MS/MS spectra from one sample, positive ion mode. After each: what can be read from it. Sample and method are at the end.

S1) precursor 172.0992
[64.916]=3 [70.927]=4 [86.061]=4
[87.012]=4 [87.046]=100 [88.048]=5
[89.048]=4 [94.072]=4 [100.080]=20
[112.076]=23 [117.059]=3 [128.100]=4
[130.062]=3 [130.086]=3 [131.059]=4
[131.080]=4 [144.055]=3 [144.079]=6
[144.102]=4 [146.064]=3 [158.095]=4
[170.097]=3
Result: Best ion formula, uncertain: C8H14NO3+. Confidence 0.67. It comes off at 1.8 min.
Peak assignments: 87.046 C4H7O2+ (C4H7NO lost) | 112.076 C6H10NO+ (C2H4O2 lost) | 144.102 C7H14NO2+ (CO lost)

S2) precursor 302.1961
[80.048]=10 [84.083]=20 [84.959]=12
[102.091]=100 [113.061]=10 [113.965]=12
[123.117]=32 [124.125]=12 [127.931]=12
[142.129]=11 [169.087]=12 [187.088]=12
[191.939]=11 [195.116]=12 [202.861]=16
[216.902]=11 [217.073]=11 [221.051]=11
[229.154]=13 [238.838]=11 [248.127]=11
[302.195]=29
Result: Best ion formula, uncertain: C15H28NO5+. Confidence 0.82. It comes off at 1.9 min.
Peak assignments: 80.048 C5H6N+ | 84.083 C5H10N+ | 102.091 C5H12NO+ | 113.061 C6H9O2+ | 123.117 C9H15+ | 169.087 C9H13O3+ | 302.195 precursor
Possible structures for C15H27NO5 [M+H]+ (probability): 15% CC1(C)CC(OC(=O)CCC(=O)O)CC(C)(C)N1CCO | 15% CCON1C(C)(C)CC(OC(=O)CCC(=O)O)CC1(C)C | 3% CC(CC=O)CN(C(=O)OC(C)(C)C)C(=O)OC(C)(C)C | 67% other

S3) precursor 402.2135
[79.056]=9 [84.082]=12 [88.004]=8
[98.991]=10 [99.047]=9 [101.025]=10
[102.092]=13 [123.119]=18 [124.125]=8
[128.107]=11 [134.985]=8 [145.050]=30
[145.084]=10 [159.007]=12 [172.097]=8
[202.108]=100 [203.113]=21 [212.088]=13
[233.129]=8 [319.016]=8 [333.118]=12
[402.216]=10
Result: Fragments with one fitting formula: 84.082 C5H10N+, 79.056 C6H7+. It comes off at 2.7 min.

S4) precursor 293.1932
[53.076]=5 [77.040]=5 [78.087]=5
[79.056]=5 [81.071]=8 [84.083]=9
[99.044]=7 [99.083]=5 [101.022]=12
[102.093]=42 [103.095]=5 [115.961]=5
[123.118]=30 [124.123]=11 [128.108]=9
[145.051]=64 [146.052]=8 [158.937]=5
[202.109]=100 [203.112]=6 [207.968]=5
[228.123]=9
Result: Fragments with one fitting formula: 123.118 C9H15+, 102.093 C5H12NO+, 84.083 C5H10N+, 81.071 C6H9+, 79.056 C6H7+. It comes off at 2.9 min.

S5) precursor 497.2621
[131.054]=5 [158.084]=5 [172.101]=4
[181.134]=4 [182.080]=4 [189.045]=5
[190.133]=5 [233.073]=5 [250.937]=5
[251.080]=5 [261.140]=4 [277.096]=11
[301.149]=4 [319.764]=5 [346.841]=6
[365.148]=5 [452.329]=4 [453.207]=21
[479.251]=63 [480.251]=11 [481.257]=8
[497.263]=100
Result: Best ion formula, uncertain: C23H37N4O8+. Another ion of the same compound would help confirm this. Confidence 0.79. It comes off at 3.1 min.
Peak assignments: 181.134 C10H17N2O+ | 190.133 C11H16N3+ | 261.140 C18H17N2+ | 277.096 C12H13N4O4+ | 301.149 C12H21N4O5+ | 479.251 C23H35N4O7+ (H2O lost) | 497.263 precursor

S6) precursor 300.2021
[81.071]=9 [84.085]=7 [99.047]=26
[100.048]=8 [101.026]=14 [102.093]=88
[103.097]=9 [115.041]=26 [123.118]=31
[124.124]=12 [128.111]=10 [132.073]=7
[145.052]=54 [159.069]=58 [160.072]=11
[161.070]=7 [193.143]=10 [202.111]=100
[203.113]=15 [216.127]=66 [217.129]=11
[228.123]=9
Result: Fragments with one fitting formula: 123.118 C9H15+, 102.093 C5H12NO+, 81.071 C6H9+. It comes off at 3.2 min.

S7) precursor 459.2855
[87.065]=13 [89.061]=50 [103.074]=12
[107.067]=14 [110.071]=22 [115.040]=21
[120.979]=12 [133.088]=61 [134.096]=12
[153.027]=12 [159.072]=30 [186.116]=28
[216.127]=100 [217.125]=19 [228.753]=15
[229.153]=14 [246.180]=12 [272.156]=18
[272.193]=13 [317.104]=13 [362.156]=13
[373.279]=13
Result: Best ion formula, uncertain: C20H43O11+. A better scan would help confirm this. Much of the strong signal is not assigned to this ion. It comes off at 3.2 min.

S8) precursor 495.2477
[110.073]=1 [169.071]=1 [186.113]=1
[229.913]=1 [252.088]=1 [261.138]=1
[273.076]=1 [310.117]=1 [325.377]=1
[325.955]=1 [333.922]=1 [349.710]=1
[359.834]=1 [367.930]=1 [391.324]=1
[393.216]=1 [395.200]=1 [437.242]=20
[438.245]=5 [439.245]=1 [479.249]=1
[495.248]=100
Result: Tentative formulas, best first: C28H35N2O6+, score 0.11. It comes off at 3.2 min.

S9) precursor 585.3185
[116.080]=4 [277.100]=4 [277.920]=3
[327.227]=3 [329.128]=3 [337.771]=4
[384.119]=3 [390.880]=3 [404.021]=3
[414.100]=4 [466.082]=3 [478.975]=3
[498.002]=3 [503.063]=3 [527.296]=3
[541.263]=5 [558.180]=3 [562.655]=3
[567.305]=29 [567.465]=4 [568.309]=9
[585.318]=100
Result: Mass differences fit H2O to 567.305. Tentative formulas, best first: C32H45N2O8+, score 0.39. It comes off at 3.3 min.

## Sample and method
Source given for the study: environmental samples
MS platform: maXis
Preparation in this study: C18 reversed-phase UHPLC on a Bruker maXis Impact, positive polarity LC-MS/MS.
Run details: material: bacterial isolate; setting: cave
Study: Cave Bacteria Metabolic Profiling
